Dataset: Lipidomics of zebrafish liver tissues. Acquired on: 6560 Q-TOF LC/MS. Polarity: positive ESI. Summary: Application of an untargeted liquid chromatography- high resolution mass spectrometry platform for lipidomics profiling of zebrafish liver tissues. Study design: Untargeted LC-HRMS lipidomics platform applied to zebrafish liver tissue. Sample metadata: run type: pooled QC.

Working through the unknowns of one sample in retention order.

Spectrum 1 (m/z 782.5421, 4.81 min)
140.0670	10
175.0529	6
184.0738	33	C5H15NO4P+
225.0598	16
327.2320	5	C22H31O2+
357.0656	3
375.0919	3
441.2393	6	C23H38O6P+
493.8109	5
654.4423	6	C40H63O5P+•
764.4784	6
782.5366	100	C43H77NO9P+ (precursor)
Assignment: Tentative composition C43H77NO9P+.

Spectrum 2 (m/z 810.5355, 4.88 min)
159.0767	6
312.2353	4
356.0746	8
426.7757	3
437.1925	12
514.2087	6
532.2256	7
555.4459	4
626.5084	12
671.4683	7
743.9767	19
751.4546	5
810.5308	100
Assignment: Tentative composition C44H77NO10P+. A better scan would help confirm this.

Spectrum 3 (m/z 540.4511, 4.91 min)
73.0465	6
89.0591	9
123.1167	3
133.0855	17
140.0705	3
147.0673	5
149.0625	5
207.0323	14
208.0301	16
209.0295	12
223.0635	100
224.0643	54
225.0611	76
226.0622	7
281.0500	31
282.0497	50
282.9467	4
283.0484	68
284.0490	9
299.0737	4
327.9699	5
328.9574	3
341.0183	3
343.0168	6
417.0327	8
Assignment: Likely siloxane background ion.

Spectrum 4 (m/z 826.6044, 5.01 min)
184.0731	100	C5H15NO4P+
462.3075	3
546.2871	5
625.0312	5
649.4338	5
668.4812	2
767.4589	11
Assignment: Likely formula C46H84NO9P ([M+H]+, ion C46H85NO9P+).

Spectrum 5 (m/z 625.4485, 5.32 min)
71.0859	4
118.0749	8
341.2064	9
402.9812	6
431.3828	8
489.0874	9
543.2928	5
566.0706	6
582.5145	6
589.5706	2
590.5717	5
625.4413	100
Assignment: Tentative composition C37H62NaO6+. Another ion of the same compound would help confirm this.

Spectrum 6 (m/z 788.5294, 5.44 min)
131.0711	9	C6H11O3+
184.0727	100	C5H15NO4P+
367.2664	16
413.1409	10
589.4893	16
604.5364	13
647.5419	19	C44H71O3+ loss of CH4NO5P
788.5182	33	C45H75NO8P+ (precursor)
Assignment: Tentative composition C45H75NO8P+.

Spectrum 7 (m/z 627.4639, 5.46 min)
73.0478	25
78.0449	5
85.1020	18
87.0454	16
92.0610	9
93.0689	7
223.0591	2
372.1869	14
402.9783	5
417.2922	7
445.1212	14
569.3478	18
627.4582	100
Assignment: Tentative composition C37H64NaO6+. A better scan would help confirm this.

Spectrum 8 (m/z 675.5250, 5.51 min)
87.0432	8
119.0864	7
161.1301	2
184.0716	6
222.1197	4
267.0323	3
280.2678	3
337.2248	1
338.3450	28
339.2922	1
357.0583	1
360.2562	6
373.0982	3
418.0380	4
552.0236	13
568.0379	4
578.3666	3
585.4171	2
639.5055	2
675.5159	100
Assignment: Fragments with one fitting formula: 119.0864 C9H11+, 87.0432 C4H7O2+.

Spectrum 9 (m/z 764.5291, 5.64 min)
184.0735	38	C5H15NO4P+
293.2100	2	C18H29O3+
396.0564	1
431.0682	2
575.5052	3
622.4894	3
649.5195	4
682.3389	2
705.4399	2
730.1304	1
764.5215	100	C43H75NO8P+ (precursor)
Assignment: Tentative composition C43H75NO8P+. Likely class: Glycerophospholipids.

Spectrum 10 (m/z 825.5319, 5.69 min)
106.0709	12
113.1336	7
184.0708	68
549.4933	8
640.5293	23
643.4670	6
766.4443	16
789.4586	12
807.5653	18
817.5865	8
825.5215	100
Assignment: Tentative composition C46H76NNaO8P+. The selected precursor is its M+1 isotope peak.

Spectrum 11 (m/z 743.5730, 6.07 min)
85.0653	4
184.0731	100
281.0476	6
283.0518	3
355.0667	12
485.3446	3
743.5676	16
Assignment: Tentative composition C39H81N2NaO7P+. Another ion of the same compound would help confirm this.

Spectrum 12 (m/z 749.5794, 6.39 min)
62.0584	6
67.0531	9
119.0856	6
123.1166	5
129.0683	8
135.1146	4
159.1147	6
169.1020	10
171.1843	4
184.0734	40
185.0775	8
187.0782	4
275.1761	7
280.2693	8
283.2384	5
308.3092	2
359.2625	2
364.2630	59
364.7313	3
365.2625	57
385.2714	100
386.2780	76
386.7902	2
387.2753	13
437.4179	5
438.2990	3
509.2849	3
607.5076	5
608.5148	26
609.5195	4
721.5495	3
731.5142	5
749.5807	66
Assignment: Fragments with one fitting formula: 169.1020 C13H13+, 123.1166 C9H15+, 119.0856 C9H11+.

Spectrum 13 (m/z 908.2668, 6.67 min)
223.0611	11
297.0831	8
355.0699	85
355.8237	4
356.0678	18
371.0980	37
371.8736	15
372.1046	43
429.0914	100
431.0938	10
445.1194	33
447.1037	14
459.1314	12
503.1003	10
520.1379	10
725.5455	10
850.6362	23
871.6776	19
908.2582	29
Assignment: Likely siloxane background ion. A better scan would help confirm this.

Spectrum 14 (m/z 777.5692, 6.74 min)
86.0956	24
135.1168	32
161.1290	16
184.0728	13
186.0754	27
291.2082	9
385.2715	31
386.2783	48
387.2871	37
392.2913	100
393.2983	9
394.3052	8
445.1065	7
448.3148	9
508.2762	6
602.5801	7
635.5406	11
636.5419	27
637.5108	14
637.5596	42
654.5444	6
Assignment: Precursor loses C2H8NO4P to 636.5419. Fragments with one fitting formula: 135.1168 C10H15+, 86.0956 C5H12N+.

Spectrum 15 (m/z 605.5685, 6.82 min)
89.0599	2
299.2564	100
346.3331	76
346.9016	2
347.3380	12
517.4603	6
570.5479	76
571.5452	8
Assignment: Formula candidates: C38H73N2O3+ 0.17.

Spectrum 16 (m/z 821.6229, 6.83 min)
97.1007	7	C7H13+
104.1085	21
184.0733	100	C5H15NO4P+
201.1641	7	C15H21+
210.1567	8
284.0475	4
338.3376	4
522.3870	6
639.0934	3
679.5746	4
680.4654	6	C38H67NO7P+ loss of C9H19N
680.5679	61
681.5831	56
762.5815	38	C45H81NO6P+ loss of C2H5NO
763.5740	6	C44H80N2O6P+ loss of C3H6O
764.5842	3
Assignment: Tentatively the lipid SM 42:6;O3 (C47H85N2O7P, [M+H]+).
